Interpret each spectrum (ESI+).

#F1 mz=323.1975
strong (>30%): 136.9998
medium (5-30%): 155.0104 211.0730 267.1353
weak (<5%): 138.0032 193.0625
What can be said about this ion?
Likely butyl 3-dibutoxyphosphorylpropanoate, CCCCOC(=O)CCP(=O)(OCCCC)OCCCC (C15H31O5P, [M+H]+). Likely class: Organic phosphonic acids and derivatives. Estimated probability 0.73. Retention 4.1 min.
Peak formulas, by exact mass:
- 267.1353 C11H24O5P+ (C4H8 lost)
- 211.0730 C7H16O5P+ (C8H16 lost)
- 193.0625 C7H14O4P+ (C8H18O lost)
- 155.0104 C3H8O5P+ (C12H24 lost)
- 136.9998 C3H6O4P+ (C12H26O lost)
Structure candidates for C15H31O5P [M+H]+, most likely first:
- 0.73 butyl 3-dibutoxyphosphorylpropanoate, CCCCOC(=O)CCP(=O)(OCCCC)OCCCC
- 0.27 something else

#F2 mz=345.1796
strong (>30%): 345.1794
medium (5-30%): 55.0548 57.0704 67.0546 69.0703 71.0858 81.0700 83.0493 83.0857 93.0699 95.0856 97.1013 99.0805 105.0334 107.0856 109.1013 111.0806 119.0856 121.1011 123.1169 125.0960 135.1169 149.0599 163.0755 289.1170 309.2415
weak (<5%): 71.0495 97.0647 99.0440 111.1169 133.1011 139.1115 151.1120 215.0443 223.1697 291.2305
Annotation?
[M+Na]+ of C15H31O5P; best candidate, uncertain: butyl 3-dibutoxyphosphorylpropanoate, CCCCOC(=O)CCP(=O)(OCCCC)OCCCC. Likely class: Organic phosphonic acids and derivatives. Another ion of the same compound would help confirm this. Estimated probability 0.66. Retention 4.1 min.
Peak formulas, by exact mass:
- 345.1794 precursor
- 289.1170 C11H23NaO5P+ (C4H8 lost)
- 223.1697 C14H23O2+ (CH8NaO3P lost)
- 215.0443 C7H13NaO4P+ (C8H18O lost)
- 163.0755 C10H11O2+ (C5H20NaO3P lost)
- 151.1120 C10H15O+ (C5H16NaO4P lost)
- 149.0599 C9H9O2+ (C6H22NaO3P lost)
- 139.1115 C9H15O+
- 135.1169 C10H15+
- 133.1011 C10H13+
- 123.1169 C9H15+
- 121.1011 C9H13+
- 119.0856 C9H11+
- 111.1169 C8H15+
- 111.0806 C7H11O+
- 109.1013 C8H13+
- 107.0856 C8H11+
- 105.0334 C7H5O+
- 99.0805 C6H11O+
- 99.0440 C5H7O2+
- 97.1013 C7H13+
- 97.0647 C6H9O+
- 95.0856 C7H11+
- 93.0699 C7H9+
- 83.0857 C6H11+
- 83.0493 C5H7O+
- 81.0700 C6H9+
- 71.0858 C5H11+
- 71.0495 C4H7O+
- 69.0703 C5H9+
- 67.0546 C5H7+
- 57.0704 C4H9+
- 55.0548 C4H7+

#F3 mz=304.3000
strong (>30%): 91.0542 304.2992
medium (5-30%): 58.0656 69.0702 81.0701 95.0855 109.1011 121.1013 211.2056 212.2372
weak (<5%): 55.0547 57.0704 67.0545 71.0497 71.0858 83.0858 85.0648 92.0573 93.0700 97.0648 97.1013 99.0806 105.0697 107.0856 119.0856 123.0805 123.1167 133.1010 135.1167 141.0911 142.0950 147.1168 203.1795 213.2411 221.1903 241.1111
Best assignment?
Likely Benzododecinium, CCCCCCCCCCCC[N+](C)(C)Cc1ccccc1 or a close isomer (C21H38N, [M]+). This scan alone may not settle the call. Estimated probability 0.73. Retention 4.1 min.
Peak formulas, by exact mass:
- 304.2992 precursor
- 212.2372 C14H30N+ (C7H8 lost)
- 203.1795 C15H23+ (C6H15N lost)
- 147.1168 C11H15+ (C10H23N lost)
- 135.1167 C10H15+ (C11H23N lost)
- 133.1010 C10H13+ (C11H25N lost)
- 123.1167 C9H15+ (C12H23N lost)
- 121.1013 C9H13+ (C12H25N lost)
- 119.0856 C9H11+ (C12H27N lost)
- 109.1011 C8H13+ (C13H25N lost)
- 107.0856 C8H11+ (C13H27N lost)
- 105.0697 C8H9+ (C13H29N lost)
- 97.1013 C7H13+
- 95.0855 C7H11+
- 93.0700 C7H9+
- 91.0542 C7H7+
- 83.0858 C6H11+
- 81.0701 C6H9+
- 71.0858 C5H11+
- 69.0702 C5H9+
- 67.0545 C5H7+
- 58.0656 C3H8N+
- 57.0704 C4H9+
- 55.0547 C4H7+
Structure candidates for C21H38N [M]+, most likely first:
- 0.73 Benzododecinium, CCCCCCCCCCCC[N+](C)(C)Cc1ccccc1
- 0.27 something else

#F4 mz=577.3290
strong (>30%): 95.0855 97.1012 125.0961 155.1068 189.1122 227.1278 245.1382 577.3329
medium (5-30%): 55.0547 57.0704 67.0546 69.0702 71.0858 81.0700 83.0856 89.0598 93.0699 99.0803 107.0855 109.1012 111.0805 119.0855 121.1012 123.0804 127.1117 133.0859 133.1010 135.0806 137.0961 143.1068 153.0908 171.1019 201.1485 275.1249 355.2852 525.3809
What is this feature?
Small ions: 133.1010 C10H13+, 121.1012 C9H13+, 119.0855 C9H11+, 109.1012 C8H13+, 107.0855 C8H11+, 97.1012 C7H13+, 95.0855 C7H11+, 93.0699 C7H9+, 89.0598 C4H9O2+, 83.0856 C6H11+, 81.0700 C6H9+, 71.0858 C5H11+, 69.0702 C5H9+, 67.0546 C5H7+, 57.0704 C4H9+, 55.0547 C4H7+. Possible markers: 89.0598 (polyethylene glycol unit). Candidate ion formulas, none certain: C32H50O7P+, score 0.31. Retention 4.1 min.

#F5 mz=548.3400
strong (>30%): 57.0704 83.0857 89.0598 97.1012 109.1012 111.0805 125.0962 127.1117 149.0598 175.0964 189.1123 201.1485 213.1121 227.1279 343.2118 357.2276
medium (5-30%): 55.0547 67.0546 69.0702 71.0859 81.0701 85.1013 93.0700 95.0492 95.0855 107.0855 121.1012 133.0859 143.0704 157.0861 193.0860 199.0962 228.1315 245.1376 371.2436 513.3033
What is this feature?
Tentatively CCCCCCCC(=O)OCC(COC(=O)CCC(=O)OC(C)CC(=O)O)OC(=O)CCCCCCC or a related isomer (C27H46O10, [M+NH4]+). Estimated probability 0.51. Retention 4.1 min.
Peak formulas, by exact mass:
- 513.3033 C27H45O9+ (H2O + NH3 lost)
- 371.2436 C20H35O6+ (C7H15NO4 lost)
- 357.2276 C19H33O6+ (C8H17NO4 lost)
- 343.2118 C18H31O6+
- 245.1376 C12H21O5+
- 227.1279 C12H19O4+
- 213.1121 C11H17O4+
- 201.1485 C11H21O3+
- 199.0962 C10H15O4+
- 193.0860 C11H13O3+
- 189.1123 C9H17O4+
- 175.0964 C8H15O4+
- 157.0861 C8H13O3+
- 149.0598 C9H9O2+
- 143.0704 C7H11O3+
- 133.0859 C6H13O3+
- 127.1117 C8H15O+
- 121.1012 C9H13+
- 111.0805 C7H11O+
- 109.1012 C8H13+
- 107.0855 C8H11+
- 97.1012 C7H13+
- 95.0855 C7H11+
- 95.0492 C6H7O+
- 93.0700 C7H9+
- 89.0598 C4H9O2+
- 85.1013 C6H13+
- 83.0857 C6H11+
- 81.0701 C6H9+
- 71.0859 C5H11+
- 69.0702 C5H9+
- 67.0546 C5H7+
- 57.0704 C4H9+
- 55.0547 C4H7+

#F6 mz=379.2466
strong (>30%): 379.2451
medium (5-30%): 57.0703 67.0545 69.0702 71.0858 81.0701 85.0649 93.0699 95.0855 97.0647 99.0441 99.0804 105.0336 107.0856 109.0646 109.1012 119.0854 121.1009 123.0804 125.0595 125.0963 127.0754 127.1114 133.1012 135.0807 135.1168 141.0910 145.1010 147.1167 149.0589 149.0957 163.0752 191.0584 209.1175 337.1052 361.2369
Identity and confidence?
Precursor loses H2O to 361.2369. Candidate ion formulas, none certain: C22H35O5+, score 0.86. Assuming C22H35O5+: fragment formulas: 361.2369 C22H33O4+, 209.1175 C12H17O3+, 163.0752 C10H11O2+, 149.0957 C10H13O+, 149.0589 C9H9O2+, 147.1167 C11H15+, 145.1010 C11H13+, 141.0910 C8H13O2+, 135.1168 C10H15+, 135.0807 C9H11O+, 133.1012 C10H13+, 127.1114 C8H15O+, 127.0754 C7H11O2+, 125.0595 C7H9O2+, 121.1009 C9H13+, 119.0854 C9H11+, 109.1012 C8H13+, 109.0646 C7H9O+, 107.0856 C8H11+, 105.0336 C7H5O+, 99.0804 C6H11O+, 99.0441 C5H7O2+, 97.0647 C6H9O+, 95.0855 C7H11+, 93.0699 C7H9+, 85.0649 C5H9O+, 81.0701 C6H9+, 71.0858 C5H11+, 69.0702 C5H9+, 67.0545 C5H7+, 57.0703 C4H9+. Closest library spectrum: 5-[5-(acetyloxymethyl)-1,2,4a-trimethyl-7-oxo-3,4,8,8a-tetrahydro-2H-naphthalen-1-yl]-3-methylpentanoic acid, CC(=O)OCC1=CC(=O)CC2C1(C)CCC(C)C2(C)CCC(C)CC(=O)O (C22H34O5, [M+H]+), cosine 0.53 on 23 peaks; too weak to name it. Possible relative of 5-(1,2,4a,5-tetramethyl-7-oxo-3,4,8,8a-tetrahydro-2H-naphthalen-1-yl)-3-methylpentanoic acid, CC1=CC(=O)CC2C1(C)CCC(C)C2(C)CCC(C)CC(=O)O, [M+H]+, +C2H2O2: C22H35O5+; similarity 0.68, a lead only. Retention 4.1 min.

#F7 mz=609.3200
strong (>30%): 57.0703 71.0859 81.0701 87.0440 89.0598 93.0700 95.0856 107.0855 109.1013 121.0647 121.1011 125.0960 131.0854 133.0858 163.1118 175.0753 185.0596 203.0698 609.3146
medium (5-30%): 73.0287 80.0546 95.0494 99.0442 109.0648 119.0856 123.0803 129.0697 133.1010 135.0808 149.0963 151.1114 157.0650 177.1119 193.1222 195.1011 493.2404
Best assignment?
Small ions: 135.0808 C9H11O+, 133.1010 C10H13+, 131.0854 C10H11+, 129.0697 C10H9+, 121.1011 C9H13+, 119.0856 C9H11+, 109.1013 C8H13+, 107.0855 C8H11+, 95.0856 C7H11+, 93.0700 C7H9+, 89.0598 C4H9O2+, 87.0440 C4H7O2+, 81.0701 C6H9+, 73.0287 C3H5O2+, 71.0859 C5H11+, 57.0703 C4H9+. Possible markers: 89.0598 (polyethylene glycol unit). Candidate ion formulas, none certain: C32H50O9P+, score 0.16. Retention 4.1 min.

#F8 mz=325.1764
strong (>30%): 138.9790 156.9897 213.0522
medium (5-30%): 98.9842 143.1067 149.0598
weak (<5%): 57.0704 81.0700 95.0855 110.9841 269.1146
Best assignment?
C14H30O6P+; most likely C14H29O6P as [M+H]+. No structure assigned. Likely class: Organic phosphonic acids and derivatives. Estimated probability 0.89. Retention 4.2 min.
Peak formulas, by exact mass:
- 269.1146 C10H22O6P+ (C4H8 lost)
- 213.0522 C6H14O6P+ (C8H16 lost)
- 156.9897 C2H6O6P+ (C12H24 lost)
- 149.0598 C9H9O2+ (C5H21O4P lost)
- 143.1067 C8H15O2+ (C6H15O4P lost)
- 138.9790 C2H4O5P+ (C12H26O lost)
- 98.9842 H4O4P+
- 95.0855 C7H11+
- 57.0704 C4H9+

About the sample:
Sample origin: Homo sapiens
Instrument: Q Exactive
Extract: ethanol-water (9:1)
Time: day 3
Material: arm skin swab
Method: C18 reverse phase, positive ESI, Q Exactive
